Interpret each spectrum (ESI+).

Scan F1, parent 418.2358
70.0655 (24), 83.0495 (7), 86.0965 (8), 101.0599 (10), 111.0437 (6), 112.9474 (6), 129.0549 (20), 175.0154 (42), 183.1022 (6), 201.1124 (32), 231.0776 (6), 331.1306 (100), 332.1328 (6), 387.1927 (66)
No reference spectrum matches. Candidate ion formulas, none certain: C20H37NO6P+ (90% of fragment height). Precursor loses CH5N to 387.1927. Small ions: 129.0549 C6H9O3+, 101.0599 C5H9O2+, 86.0965 C5H12N+, 83.0495 C5H7O+, 70.0655 C4H8N+. RT = 388 s

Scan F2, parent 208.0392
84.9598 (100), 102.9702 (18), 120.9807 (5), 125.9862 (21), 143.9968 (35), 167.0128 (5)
Reads as calcium adduct ion (CaC7H10N3O2+). Confidence 0.80. RT = 388 s

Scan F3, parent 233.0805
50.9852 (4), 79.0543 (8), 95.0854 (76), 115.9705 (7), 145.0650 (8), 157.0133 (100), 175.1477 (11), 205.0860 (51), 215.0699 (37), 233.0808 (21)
Ion formula C13H13O4+; adduct and structure open. RT = 389 s

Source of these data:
Source given for the study: food fermentation metagenome
Instrument: Q Exactive
Preparation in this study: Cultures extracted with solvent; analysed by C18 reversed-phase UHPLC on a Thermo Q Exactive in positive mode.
Method: C18 RP-UHPLC positive, Q Exactive
Title: cheese cultures - Jan 2018
MassIVE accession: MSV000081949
